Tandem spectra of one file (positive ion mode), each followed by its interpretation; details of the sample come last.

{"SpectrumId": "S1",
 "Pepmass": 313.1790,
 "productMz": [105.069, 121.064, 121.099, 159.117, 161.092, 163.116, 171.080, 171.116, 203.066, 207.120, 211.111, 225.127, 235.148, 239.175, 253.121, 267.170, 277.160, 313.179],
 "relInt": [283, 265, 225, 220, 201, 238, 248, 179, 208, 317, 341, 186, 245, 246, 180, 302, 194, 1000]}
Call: Ion formula C20H25O3+; adduct and structure open. RT = 684 s

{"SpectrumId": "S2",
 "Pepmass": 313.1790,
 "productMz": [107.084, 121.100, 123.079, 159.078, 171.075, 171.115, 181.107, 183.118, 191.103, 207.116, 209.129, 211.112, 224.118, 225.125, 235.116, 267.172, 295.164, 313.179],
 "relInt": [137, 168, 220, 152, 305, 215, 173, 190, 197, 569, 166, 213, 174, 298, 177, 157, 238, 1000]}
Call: Tentative composition C20H25O3+. RT = 684 s.
Peak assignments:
107.084 = C8H11+
121.100 = C9H13+
123.079 = C8H11O+
171.115 = C13H15+
183.118 = C14H15+
207.116 = C16H15+
211.112 = C15H15O+
225.125 = C16H17O+
267.172 = C19H23O+
313.179 = C20H25O3+ (precursor)

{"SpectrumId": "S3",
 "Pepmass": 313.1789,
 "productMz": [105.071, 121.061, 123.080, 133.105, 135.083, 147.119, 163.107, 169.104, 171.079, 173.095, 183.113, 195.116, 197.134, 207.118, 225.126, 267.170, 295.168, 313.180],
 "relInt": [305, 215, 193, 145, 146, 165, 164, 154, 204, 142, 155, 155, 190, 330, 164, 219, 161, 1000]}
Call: Likely formula C20H24O3 ([M+H]+, ion C20H25O3+). RT = 685 s.
Peak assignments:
105.071 = C8H9+
123.080 = C8H11O+
171.079 = C12H11O+
173.095 = C12H13O+
195.116 = C15H15+
197.134 = C15H17+
207.118 = C16H15+
225.126 = C16H17O+
295.168 = C20H23O2+
313.180 = C20H25O3+ (precursor)

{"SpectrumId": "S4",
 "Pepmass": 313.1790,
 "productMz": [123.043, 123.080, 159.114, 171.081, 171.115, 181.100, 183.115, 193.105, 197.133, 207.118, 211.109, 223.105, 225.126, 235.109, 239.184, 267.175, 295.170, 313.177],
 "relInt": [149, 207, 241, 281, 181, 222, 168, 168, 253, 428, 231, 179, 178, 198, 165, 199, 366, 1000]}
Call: Ion formula C20H25O3+; adduct and structure open. This scan alone may not settle the call. RT = 686 s.
Peak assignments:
123.043 = C7H7O2+
123.080 = C8H11O+
171.081 = C12H11O+
171.115 = C13H15+
181.100 = C14H13+
183.115 = C14H15+
197.133 = C15H17+
207.118 = C16H15+
211.109 = C15H15O+
225.126 = C16H17O+
235.109 = C17H15O+
267.175 = C19H23O+
295.170 = C20H23O2+
313.177 = C20H25O3+ (precursor)

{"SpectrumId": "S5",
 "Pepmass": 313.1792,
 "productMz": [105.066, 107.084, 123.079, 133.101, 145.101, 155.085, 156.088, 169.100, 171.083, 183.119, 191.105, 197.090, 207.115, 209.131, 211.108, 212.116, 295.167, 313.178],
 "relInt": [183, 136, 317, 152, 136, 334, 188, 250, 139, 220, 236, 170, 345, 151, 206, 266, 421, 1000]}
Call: Likely formula C20H24O3 ([M+H]+, ion C20H25O3+). RT = 686 s

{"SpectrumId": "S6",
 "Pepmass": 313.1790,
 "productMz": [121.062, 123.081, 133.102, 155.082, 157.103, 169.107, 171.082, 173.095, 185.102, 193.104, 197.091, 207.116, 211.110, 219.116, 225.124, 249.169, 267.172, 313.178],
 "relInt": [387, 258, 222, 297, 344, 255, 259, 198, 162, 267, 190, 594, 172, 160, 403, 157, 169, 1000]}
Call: Ion formula C20H25O3+; adduct and structure open. This scan alone may not settle the call. RT = 687 s

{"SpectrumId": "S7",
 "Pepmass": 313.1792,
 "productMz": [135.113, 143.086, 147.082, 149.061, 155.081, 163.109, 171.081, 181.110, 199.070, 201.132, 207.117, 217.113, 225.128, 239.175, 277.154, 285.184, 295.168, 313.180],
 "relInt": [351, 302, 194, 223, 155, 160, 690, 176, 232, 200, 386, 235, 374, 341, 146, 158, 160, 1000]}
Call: Ion formula C20H25O3+; adduct and structure open. This scan alone may not settle the call. RT = 687 s.
Peak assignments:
143.086 = C11H11+
147.082 = C10H11O+
149.061 = C9H9O2+
163.109 = C11H15O+
171.081 = C12H11O+
207.117 = C16H15+
225.128 = C16H17O+
285.184 = C19H25O2+
295.168 = C20H23O2+
313.180 = C20H25O3+ (precursor)

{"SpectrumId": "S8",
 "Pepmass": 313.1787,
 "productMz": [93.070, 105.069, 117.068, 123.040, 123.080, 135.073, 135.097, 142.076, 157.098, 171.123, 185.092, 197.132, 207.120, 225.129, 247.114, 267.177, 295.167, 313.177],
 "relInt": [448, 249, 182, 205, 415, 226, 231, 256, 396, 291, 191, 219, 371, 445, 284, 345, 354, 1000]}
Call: Ion formula C20H25O3+; adduct and structure open. RT = 688 s

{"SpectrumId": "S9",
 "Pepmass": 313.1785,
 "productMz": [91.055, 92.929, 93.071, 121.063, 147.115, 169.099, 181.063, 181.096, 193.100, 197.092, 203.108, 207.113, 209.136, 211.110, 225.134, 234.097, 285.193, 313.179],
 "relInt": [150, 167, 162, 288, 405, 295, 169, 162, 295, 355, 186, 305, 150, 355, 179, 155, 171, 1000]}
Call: Likely formula C20H24O3 ([M+H]+, ion C20H25O3+). Some main peaks are unassigned, so the spectrum may be mixed. RT = 734 s

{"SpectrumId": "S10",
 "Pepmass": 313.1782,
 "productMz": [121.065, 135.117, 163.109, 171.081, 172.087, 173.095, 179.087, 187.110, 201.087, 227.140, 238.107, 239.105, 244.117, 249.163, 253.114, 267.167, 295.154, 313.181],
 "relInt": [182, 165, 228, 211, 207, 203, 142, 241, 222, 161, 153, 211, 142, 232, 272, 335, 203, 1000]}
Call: Ion formula C20H25O3+; adduct and structure open. This scan alone may not settle the call. Some main peaks are unassigned, so the spectrum may be mixed. RT = 738 s

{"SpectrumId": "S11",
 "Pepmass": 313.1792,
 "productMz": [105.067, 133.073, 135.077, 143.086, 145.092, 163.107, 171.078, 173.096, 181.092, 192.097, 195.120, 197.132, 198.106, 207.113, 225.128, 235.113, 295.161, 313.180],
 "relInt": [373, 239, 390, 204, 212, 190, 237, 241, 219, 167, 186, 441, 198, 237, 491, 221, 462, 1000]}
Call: Ion formula C20H25O3+; adduct and structure open. This scan alone may not settle the call. Some main peaks are unassigned, so the spectrum may be mixed. RT = 738 s

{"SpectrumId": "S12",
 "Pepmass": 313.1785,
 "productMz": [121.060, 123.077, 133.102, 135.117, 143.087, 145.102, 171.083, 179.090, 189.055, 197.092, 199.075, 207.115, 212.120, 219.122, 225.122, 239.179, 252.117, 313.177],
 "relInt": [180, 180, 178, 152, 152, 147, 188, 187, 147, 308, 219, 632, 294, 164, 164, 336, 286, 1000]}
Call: Ion formula C20H25O3+; adduct and structure open. RT = 739 s

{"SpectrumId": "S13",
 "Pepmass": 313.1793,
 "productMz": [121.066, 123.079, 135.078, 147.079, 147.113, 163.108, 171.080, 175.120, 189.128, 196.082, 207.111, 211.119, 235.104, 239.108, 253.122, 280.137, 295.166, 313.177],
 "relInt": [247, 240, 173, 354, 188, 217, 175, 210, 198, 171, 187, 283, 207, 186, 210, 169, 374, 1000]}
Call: Ion formula C20H25O3+; adduct and structure open. This scan alone may not settle the call. RT = 745 s

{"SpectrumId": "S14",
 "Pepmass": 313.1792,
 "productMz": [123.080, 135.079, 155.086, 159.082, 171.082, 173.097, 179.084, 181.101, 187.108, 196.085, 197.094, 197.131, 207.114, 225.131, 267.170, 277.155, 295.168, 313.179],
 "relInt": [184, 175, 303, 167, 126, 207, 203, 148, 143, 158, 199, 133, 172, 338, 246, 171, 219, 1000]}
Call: Likely formula C20H24O3 ([M+H]+, ion C20H25O3+). RT = 746 s.
Peak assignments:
123.080 = C8H11O+
135.079 = C9H11O+
155.086 = C12H11+
173.097 = C12H13O+
179.084 = C14H11+
181.101 = C14H13+
197.094 = C14H13O+
197.131 = C15H17+
207.114 = C16H15+
277.155 = C20H21O+
295.168 = C20H23O2+
313.179 = C20H25O3+ (precursor)

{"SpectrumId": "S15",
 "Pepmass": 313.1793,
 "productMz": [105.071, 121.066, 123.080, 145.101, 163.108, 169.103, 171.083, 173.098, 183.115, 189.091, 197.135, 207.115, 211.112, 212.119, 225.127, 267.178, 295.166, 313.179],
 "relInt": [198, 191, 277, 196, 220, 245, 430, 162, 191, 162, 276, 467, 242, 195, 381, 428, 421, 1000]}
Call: Tentative composition C20H25O3+. RT = 747 s.
Peak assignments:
105.071 = C8H9+
121.066 = C8H9O+
123.080 = C8H11O+
145.101 = C11H13+
183.115 = C14H15+
189.091 = C12H13O2+
207.115 = C16H15+
211.112 = C15H15O+
225.127 = C16H17O+
295.166 = C20H23O2+
313.179 = C20H25O3+ (precursor)

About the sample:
Organism: Euphorbia abdelkuri
Acquired on: Maxis II q-TOF
Preparation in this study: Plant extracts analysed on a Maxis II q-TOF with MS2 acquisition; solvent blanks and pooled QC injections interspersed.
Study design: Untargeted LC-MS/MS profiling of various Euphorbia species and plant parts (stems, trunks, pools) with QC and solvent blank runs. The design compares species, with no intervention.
Dataset: Various plant parts
